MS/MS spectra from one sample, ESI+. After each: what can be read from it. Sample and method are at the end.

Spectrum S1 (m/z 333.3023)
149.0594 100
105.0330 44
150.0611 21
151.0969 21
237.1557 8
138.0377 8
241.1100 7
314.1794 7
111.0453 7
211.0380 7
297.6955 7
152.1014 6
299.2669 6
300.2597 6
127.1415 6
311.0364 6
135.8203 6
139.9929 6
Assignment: Best ion formula, uncertain: C19H41O4+. This scan alone may not settle the call. RT = 410 s

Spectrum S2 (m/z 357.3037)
265.2522 100 C18H33O+ (C3H8O3 lost)
163.0756 74
247.2416 61 C18H31+
339.2885 56 C21H39O3+ (H2O lost)
135.1165 26 C10H15+
105.0334 23 C7H5O+
340.2920 20
121.1011 20 C9H13+
266.2563 16
283.2635 14 C18H35O2+ (C3H6O2 lost)
248.2461 13
107.0823 11
149.1315 10 C11H17+
95.0852 9 C7H11+
164.0813 9
355.1806 8
118.0871 8
109.0989 7 C8H13+
Assignment: A weak lead: MG 18:1, C21H40O4, [M+H]+. RT = 443 s

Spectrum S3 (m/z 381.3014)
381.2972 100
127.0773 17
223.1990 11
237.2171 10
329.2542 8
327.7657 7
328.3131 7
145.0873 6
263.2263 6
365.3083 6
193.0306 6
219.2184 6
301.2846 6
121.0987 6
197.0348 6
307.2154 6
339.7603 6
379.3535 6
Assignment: Best ion formula, uncertain: C23H41O4+. Another ion of the same compound would help confirm this. RT = 472 s

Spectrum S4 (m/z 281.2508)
245.2266 100 C18H29+ (2 H2O lost)
263.2373 89 C18H31O+ (H2O lost)
175.1475 48
147.1162 37 C11H15+
246.2274 36
165.1257 34 C11H17O+
167.1431 26 C11H19O+
161.1329 25
95.0837 23 C7H11+
189.1675 22
207.1744 21 C14H23O+ (C4H10O lost)
133.1009 20 C10H13+
179.1418 20 C12H19O+
219.2115 17 C16H27+ (C2H6O2 lost)
221.2263 17 C16H29+ (C2H4O2 lost)
119.0872 17
162.1372 16
109.1017 16 C8H13+
Assignment: Best ion formula, uncertain: C18H33O2+. RT = 448 s

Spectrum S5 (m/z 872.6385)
309.2771 100 C20H37O2+
872.6270 71 precursor
310.2793 18
855.5973 14 C48H88O10P+ (NH3 lost)
95.0872 11
338.1790 8
128.0827 7
856.5972 7 C47H87NO10P+ (CH4 lost)
326.1552 7
133.0860 6
135.1238 6
223.1575 6
412.0218 6
627.2997 6
175.0938 6 C8H15O4+
285.1003 6
469.3358 6
387.1624 5
Assignment: Best ion formula, uncertain: C48H91NO10P+. RT = 456 s

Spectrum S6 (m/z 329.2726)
219.2098 100 C16H27+
237.2211 64 C16H29O+ (C3H8O3 lost)
311.2573 51 C19H35O3+ (H2O lost)
135.1168 27 C10H15+
121.1014 26 C9H13+
238.2246 20
149.0593 20
123.1168 15 C9H15+
312.2581 15
149.1315 13 C11H17+
220.2136 13
137.1323 12 C10H17+
163.1481 11 C12H19+
107.0858 10 C8H11+
139.1104 9 C9H15O+
255.2346 8
329.2723 7
111.0803 7 C7H11O+
Assignment: Likely the lipid MG 16:1 (C19H36O4, [M+H]+). RT = 406 s

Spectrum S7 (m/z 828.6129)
309.2768 100 C20H37O2+
811.5692 32
825.9862 24
310.2783 23
812.5893 13
326.2463 10
269.7117 9
211.1739 9
287.2125 9
287.1047 9
294.2543 9
367.3856 9
139.1051 8
212.2067 8
247.1871 8 C13H27O4+
298.7395 8
327.7477 8
167.1196 8
Assignment: Best ion formula, uncertain: C46H87NO9P+. Another ion of the same compound would help confirm this. RT = 458 s

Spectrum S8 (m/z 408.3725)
391.3403 100 C22H47O5+ (NH3 lost)
195.1214 39 C8H19O5+
133.0843 22
392.3448 21
177.1131 8
393.3465 8
285.2773 7
252.0470 6
251.0419 6
178.1155 5
197.1288 5
197.2262 5 C14H29+
286.2795 5
151.0967 5 C6H15O4+
196.1253 5
134.0851 4
365.1328 4
225.1812 4
Assignment: [M+NH4]+ of C22H46O5; a weak lead is 2-[2-[2-(2-tetradecoxyethoxy)ethoxy]ethoxy]ethanol, CCCCCCCCCCCCCCOCCOCCOCCOCCO or something close to it. RT = 444 s.
Possible structures for C22H46O5 [M+NH4]+ (probability): 2-[2-[2-(2-tetradecoxyethoxy)ethoxy]ethoxy]ethanol, CCCCCCCCCCCCCCOCCOCCOCCOCCO: 58%; something else: 42%

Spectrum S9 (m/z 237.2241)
237.2209 100 precursor
219.2104 49 C16H27+ (H2O lost)
121.1004 13 C9H13+
177.1644 13 C13H21+ (C3H8O lost)
109.0998 13 C8H13+
139.1098 13 C9H15O+ (C7H14 lost)
149.1311 12 C11H17+ (C5H12O lost)
163.1468 12 C12H19+ (C4H10O lost)
220.2130 12
95.0859 12 C7H11+
153.1250 12 C10H17O+ (C6H12 lost)
135.1187 12
123.1175 9 C9H15+
122.1104 8
155.1451 8
139.1403 7
151.1515 7
107.0836 7 C8H11+
Assignment: Best ion formula, uncertain: C16H29O+. RT = 429 s.
Possible structures for C16H28O [M+H]+ (probability): Ambroxide, CC1(C)CCCC2(C)C1CCC1(C)OCCC12: 12%; something else: 88%

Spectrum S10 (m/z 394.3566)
195.1228 100 C8H19O5+
377.3257 90 C21H45O5+ (NH3 lost)
378.3276 29
133.0878 15
177.1104 11
196.0173 7
107.0696 7 C4H11O3+
151.0992 4
179.0626 4
171.1224 3
178.1149 3
392.2335 3
157.1028 3
163.0727 3
169.0788 3
180.9968 3
219.1624 3
255.1151 3
Assignment: Likely formula C21H44O5 ([M+NH4]+, ion C21H48NO5+). RT = 409 s.
Possible structures for C21H44O5 [M+NH4]+ (probability): 2-[2-[2-(2-tridecoxyethoxy)ethoxy]ethoxy]ethanol, CCCCCCCCCCCCCOCCOCCOCCOCCO: 10%; something else: 90%

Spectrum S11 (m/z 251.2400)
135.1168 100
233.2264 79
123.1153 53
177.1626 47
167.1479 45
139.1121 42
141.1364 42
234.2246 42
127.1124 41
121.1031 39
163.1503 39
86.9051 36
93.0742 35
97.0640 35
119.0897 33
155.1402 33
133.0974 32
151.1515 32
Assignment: Best ion formula, uncertain: C17H31O+. RT = 448 s

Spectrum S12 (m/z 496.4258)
479.3943 100 C26H55O7+ (NH3 lost)
496.4193 37 precursor
480.3962 32
283.1752 29 C12H27O7+
133.0849 14
177.1126 14
285.2766 11
265.1648 8 C12H25O6+
221.1372 8
329.3043 7
391.3361 6 C22H47O5+
481.3963 5
241.2531 4
284.1773 4
286.2816 3
197.2257 3
Assignment: [M+NH4]+ of C26H54O7; a weak lead is 3,6,9,12,15,18-Hexaoxadotriacontan-1-ol, CCCCCCCCCCCCCCOCCOCCOCCOCCOCCOCCO or something close to it. RT = 441 s.
Possible structures for C26H54O7 [M+NH4]+ (probability): 3,6,9,12,15,18-Hexaoxadotriacontan-1-ol, CCCCCCCCCCCCCCOCCOCCOCCOCCOCCOCCO: 65%; something else: 35%

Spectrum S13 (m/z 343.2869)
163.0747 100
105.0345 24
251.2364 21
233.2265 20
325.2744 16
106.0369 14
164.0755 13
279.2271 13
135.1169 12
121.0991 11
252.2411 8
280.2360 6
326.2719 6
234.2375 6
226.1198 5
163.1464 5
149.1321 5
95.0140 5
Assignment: Best ion formula, uncertain: C20H39O4+. This scan alone may not settle the call. RT = 421 s

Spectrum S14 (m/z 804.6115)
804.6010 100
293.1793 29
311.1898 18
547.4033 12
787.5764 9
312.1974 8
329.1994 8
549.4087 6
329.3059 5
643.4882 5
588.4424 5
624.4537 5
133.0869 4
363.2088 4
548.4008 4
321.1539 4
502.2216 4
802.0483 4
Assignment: Best ion formula, uncertain: C40H86NO14+. This scan alone may not settle the call. RT = 432 s

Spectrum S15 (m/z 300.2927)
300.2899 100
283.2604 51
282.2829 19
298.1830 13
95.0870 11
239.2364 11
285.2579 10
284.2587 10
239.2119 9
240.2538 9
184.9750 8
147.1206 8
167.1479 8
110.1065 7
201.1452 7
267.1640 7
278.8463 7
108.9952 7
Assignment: Best ion formula, uncertain: C18H38NO2+. RT = 405 s

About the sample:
Organism: Homo sapiens
Mass spectrometer: maXis
Material: skin swab
Project: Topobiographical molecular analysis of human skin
